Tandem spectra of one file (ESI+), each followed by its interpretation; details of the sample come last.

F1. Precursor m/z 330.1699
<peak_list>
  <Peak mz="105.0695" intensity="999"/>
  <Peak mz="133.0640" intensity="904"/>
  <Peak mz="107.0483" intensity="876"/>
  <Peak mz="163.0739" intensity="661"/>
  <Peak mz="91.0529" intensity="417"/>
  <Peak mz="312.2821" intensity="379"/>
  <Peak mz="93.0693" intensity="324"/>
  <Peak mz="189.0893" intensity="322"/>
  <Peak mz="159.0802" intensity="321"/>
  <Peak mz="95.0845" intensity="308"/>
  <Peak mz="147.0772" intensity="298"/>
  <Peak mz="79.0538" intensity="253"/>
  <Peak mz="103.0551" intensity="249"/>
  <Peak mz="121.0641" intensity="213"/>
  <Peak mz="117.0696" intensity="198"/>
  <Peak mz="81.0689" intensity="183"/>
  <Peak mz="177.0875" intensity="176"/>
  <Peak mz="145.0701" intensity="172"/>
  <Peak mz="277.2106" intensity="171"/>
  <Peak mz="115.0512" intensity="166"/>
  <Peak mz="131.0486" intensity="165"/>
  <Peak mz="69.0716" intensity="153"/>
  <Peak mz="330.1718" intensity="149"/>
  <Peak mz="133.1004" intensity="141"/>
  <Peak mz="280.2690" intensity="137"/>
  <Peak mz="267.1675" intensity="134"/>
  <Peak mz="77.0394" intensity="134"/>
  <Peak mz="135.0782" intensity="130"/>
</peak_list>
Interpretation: [M+NH4]+ of C19H20O4; best candidate, uncertain: c1cc(OCC2CO2)ccc1Cc1ccc(OCC2CO2)cc1. RT = 6.7 min.
Chance of each structure for C19H20O4 [M+NH4]+: c1cc(OCC2CO2)ccc1Cc1ccc(OCC2CO2)cc1: 50%; c1cc(OCOc2ccc(CC3CO3)cc2)ccc1CC1CO1: 7%; c1ccc(OCC2CO2)c(Cc2ccccc2OCC2CO2)c1: 6%; c1cc(OCC2CO2)ccc1Cc1ccc(C2COCO2)cc1: 5%; other: 32%
Peak assignments: 69.0716 = C5H9+; 77.0394 = C6H5+; 79.0538 = C6H7+; 81.0689 = C6H9+; 91.0529 = C7H7+; 93.0693 = C7H9+; 95.0845 = C7H11+; 103.0551 = C8H7+; 105.0695 = C8H9+; 107.0483 = C7H7O+; 117.0696 = C9H9+; 121.0641 = C8H9O+; 131.0486 = C9H7O+; 133.0640 = C9H9O+; 133.1004 = C10H13+; 159.0802 = C11H11O+; 163.0739 = C10H11O2+; 189.0893 = C12H13O2+; 330.1718 = C19H24NO4+ (precursor)

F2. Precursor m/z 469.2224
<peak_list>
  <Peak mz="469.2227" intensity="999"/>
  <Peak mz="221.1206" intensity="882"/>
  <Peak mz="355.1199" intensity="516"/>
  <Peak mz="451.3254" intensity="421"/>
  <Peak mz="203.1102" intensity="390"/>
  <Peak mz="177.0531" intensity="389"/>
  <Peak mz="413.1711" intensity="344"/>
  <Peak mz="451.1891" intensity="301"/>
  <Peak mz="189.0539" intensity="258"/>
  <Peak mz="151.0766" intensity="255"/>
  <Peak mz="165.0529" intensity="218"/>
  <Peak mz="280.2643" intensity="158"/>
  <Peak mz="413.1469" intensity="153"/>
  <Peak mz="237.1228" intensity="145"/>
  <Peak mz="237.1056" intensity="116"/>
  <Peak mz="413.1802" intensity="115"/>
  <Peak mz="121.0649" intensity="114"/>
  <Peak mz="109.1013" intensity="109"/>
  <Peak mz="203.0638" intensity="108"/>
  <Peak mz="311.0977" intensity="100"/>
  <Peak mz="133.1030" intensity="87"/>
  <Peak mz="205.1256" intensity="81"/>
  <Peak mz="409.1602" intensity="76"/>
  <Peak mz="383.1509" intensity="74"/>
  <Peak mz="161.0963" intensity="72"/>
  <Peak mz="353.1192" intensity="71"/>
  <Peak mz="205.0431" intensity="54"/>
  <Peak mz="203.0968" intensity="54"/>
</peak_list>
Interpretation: Best ion formula, uncertain: C27H33O7+. This scan alone may not settle the call. RT = 6.7 min

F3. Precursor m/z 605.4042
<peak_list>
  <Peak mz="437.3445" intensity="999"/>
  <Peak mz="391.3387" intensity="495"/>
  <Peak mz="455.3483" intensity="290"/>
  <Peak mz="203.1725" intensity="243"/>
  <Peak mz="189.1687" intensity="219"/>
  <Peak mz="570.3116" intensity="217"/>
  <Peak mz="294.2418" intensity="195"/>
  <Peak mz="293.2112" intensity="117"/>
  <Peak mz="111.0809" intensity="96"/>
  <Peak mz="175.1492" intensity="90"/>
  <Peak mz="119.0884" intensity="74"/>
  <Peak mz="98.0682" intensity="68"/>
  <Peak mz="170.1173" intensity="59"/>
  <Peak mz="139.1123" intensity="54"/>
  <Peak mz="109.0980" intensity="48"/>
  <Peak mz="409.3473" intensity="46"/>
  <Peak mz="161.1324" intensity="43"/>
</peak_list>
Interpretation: Best ion formula, uncertain: C35H57O8+. RT = 6.7 min.
Chance of each structure for C35H56O8 [M+H]+: Cauloside A, CC1(C)CCC2(C(=O)O)CCC3(C)C(=CCC4C5(C)CCC(OC6OCC(O)C(O)C6O)C(C)(CO)C5CCC43C)C2C1: 35%; other: 65%
Peak assignments: 111.0809 = C7H11O+; 139.1123 = C9H15O+; 161.1324 = C12H17+; 175.1492 = C13H19+; 293.2112 = C18H29O3+; 409.3473 = C29H45O+; 455.3483 = C30H47O3+

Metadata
Source given for the study: unidentified soil organisms
Mass spectrometer: TripleTOF 5600
Method: positive mode, TripleTOF 5600
Material: soil
Data set: Nitrogen deposition soil samples
